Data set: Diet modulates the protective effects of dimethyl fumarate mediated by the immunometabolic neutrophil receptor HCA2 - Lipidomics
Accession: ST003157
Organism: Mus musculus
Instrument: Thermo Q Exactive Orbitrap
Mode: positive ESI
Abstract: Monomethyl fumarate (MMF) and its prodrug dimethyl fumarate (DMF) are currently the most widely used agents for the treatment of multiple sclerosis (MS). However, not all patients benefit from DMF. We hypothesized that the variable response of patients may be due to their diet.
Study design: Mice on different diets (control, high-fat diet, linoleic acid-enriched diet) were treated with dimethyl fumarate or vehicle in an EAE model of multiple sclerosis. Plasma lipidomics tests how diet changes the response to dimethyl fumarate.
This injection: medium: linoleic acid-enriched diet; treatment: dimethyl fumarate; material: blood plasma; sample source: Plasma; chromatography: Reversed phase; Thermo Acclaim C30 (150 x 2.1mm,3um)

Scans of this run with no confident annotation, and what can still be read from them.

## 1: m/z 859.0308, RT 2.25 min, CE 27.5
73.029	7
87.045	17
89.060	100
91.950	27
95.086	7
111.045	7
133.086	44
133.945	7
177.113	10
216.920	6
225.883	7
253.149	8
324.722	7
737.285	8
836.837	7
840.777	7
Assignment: Fragments with one fitting formula: 95.086 C7H11+, 89.060 C4H9O2+, 87.045 C4H7O2+, 73.029 C3H5O2+. The spectrum may be mixed.

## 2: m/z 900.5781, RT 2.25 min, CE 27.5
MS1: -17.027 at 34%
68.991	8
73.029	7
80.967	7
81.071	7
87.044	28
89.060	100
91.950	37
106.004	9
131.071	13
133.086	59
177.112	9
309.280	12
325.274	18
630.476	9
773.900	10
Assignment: Fragments with one fitting formula: 89.060 C4H9O2+, 87.044 C4H7O2+, 81.071 C6H9+, 73.029 C3H5O2+.

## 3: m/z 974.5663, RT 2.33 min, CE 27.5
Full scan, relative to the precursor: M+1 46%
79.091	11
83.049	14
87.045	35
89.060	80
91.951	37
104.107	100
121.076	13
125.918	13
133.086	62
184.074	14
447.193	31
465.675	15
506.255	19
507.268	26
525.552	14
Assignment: Fragments with one fitting formula: 104.107 C5H14NO+, 89.060 C4H9O2+, 87.045 C4H7O2+.

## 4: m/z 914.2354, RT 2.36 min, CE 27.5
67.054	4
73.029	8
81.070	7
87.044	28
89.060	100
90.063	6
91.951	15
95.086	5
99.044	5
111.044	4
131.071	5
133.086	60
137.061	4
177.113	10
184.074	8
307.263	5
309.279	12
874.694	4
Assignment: Fragments with one fitting formula: 89.060 C4H9O2+, 87.044 C4H7O2+, 81.070 C6H9+, 73.029 C3H5O2+. The spectrum may be mixed.

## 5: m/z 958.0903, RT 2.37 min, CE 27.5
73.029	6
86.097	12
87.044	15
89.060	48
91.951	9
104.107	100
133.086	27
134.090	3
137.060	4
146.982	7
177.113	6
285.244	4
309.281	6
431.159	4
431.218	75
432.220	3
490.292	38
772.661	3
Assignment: Fragments with one fitting formula: 104.107 C5H14NO+, 89.060 C4H9O2+, 87.044 C4H7O2+, 86.097 C5H12N+, 73.029 C3H5O2+. The spectrum may be mixed.

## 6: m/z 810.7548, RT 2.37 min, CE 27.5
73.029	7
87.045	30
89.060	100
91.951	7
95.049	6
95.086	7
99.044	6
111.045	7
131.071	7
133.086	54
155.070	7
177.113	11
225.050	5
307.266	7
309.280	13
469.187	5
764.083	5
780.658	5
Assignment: Fragments with one fitting formula: 95.086 C7H11+, 89.060 C4H9O2+, 87.045 C4H7O2+, 73.029 C3H5O2+. The spectrum may be mixed.

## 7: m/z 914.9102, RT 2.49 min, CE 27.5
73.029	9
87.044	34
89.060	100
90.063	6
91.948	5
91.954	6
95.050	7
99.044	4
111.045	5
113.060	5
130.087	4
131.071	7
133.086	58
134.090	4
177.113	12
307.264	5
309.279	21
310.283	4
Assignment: Fragments with one fitting formula: 89.060 C4H9O2+, 87.044 C4H7O2+, 73.029 C3H5O2+. The spectrum may be mixed.

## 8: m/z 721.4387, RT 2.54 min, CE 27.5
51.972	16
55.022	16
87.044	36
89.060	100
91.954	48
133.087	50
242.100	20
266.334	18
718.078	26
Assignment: Fragments with one fitting formula: 89.060 C4H9O2+, 87.044 C4H7O2+.

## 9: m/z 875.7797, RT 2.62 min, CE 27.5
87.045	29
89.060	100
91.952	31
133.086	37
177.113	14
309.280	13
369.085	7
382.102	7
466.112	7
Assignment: Fragments with one fitting formula: 89.060 C4H9O2+, 87.045 C4H7O2+.

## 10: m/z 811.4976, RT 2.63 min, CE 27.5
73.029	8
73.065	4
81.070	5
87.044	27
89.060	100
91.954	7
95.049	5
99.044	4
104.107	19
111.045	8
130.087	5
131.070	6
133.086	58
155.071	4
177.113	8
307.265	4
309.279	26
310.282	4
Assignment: Ion formula probably C36H75O19+. Class: Organooxygen compounds. Confidence 0.73.
Peak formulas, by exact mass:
73.029 = C3H5O2+
81.070 = C6H9+
87.044 = C4H7O2+
89.060 = C4H9O2+
95.049 = C6H7O+
99.044 = C5H7O2+
111.045 = C6H7O2+
131.070 = C6H11O3+
133.086 = C6H13O3+
155.071 = C8H11O3+
177.113 = C8H17O4+
309.279 = C20H37O2+
Structure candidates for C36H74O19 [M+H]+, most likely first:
44% OCCOCCOCCOCCOCCOCCOCCOCCOCCOCCOCCOCCOCCOCCOCCOCCOCCOCCO
56% not listed

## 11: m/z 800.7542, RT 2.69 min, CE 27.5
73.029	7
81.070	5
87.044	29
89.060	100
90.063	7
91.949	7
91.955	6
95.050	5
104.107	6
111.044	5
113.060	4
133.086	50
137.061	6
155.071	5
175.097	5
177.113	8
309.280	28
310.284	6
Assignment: Fragments with one fitting formula: 104.107 C5H14NO+, 89.060 C4H9O2+, 87.044 C4H7O2+, 73.029 C3H5O2+.

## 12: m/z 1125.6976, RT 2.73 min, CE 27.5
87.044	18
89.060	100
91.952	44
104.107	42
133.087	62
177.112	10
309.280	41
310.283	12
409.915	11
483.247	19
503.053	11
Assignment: Fragments with one fitting formula: 104.107 C5H14NO+, 89.060 C4H9O2+, 87.044 C4H7O2+.

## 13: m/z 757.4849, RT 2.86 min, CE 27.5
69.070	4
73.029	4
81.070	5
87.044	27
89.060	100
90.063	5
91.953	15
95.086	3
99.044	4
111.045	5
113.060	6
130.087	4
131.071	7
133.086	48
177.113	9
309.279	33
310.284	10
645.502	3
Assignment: Fragments with one fitting formula: 89.060 C4H9O2+, 87.044 C4H7O2+, 81.070 C6H9+.

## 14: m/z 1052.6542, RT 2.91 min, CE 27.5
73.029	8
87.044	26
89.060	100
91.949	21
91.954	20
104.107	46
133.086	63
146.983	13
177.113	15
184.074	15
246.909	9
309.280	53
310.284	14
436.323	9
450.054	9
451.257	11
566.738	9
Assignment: Fragments with one fitting formula: 104.107 C5H14NO+, 89.060 C4H9O2+, 87.044 C4H7O2+, 73.029 C3H5O2+.

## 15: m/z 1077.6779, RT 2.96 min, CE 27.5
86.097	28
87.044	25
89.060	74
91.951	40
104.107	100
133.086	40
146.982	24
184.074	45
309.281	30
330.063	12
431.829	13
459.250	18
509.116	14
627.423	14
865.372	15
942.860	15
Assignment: Fragments with one fitting formula: 104.107 C5H14NO+, 89.060 C4H9O2+, 87.044 C4H7O2+, 86.097 C5H12N+.
